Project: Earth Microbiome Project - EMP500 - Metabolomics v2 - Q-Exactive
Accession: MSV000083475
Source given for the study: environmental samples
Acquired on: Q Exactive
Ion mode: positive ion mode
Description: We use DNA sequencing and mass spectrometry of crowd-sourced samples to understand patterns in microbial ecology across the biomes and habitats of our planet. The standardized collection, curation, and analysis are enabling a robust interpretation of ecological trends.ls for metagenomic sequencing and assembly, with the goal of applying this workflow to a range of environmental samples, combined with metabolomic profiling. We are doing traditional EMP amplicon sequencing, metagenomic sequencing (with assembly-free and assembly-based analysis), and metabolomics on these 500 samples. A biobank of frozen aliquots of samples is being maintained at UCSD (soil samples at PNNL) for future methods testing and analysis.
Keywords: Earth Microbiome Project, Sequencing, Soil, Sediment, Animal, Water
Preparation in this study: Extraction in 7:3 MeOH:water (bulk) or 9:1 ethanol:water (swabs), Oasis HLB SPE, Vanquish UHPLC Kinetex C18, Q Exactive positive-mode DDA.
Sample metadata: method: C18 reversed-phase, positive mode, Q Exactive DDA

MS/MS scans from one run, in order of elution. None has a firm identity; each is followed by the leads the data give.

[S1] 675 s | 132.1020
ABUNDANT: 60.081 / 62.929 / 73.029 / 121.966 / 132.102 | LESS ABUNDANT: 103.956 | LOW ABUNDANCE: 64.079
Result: Ion C6H14NO2+, likely [M]+ of C6H14NO2; structure open. Much of the strong signal is not assigned to this ion.

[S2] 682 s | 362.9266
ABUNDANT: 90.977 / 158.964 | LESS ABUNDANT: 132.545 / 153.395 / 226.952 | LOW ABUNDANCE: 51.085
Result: Likely salt cluster ion: C5H5O10Na6+.

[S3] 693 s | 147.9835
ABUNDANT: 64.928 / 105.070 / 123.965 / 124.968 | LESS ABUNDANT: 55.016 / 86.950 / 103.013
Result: Reads as inorganic or metal-containing ion.

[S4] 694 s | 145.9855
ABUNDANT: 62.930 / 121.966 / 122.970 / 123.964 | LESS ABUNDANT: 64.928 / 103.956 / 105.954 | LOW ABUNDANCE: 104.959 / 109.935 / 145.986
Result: Reads as inorganic or metal-containing ion.

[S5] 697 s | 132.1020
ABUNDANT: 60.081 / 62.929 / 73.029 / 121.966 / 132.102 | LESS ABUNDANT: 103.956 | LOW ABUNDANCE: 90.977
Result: Ion C6H14NO2+, likely [M]+ of C6H14NO2; structure open. Much of the strong signal is not assigned to this ion.

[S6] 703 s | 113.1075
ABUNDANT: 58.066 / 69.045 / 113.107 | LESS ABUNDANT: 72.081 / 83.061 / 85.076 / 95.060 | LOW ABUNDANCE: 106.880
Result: Ion C6H13N2+, likely [M+H]+ of C6H12N2; structure open. Class: Organonitrogen compounds.
Peaks:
- 113.107 = C6H13N2+ (precursor)
- 85.076 = C4H9N2+ (loss of C2H4)
- 83.061 = C4H7N2+ (loss of C2H6)
- 72.081 = C4H10N+ (loss of C2H3N)
- 69.045 = C3H5N2+ (loss of C3H8)
- 58.066 = C3H8N+ (loss of C3H5N)
Candidates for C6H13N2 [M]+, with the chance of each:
- cyanomethyl-ethyl-dimethylazanium, CC[N+](C)(C)CC#N 0.15
- none of these 0.85

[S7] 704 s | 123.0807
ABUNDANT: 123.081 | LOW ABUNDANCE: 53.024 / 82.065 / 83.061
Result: Best ion formula, uncertain: C8H11O+. A better scan would help confirm this.

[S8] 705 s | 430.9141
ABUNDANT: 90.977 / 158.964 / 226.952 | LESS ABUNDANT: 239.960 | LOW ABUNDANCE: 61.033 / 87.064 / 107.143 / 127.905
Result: Likely salt cluster ion: C6H6O12Na7+.
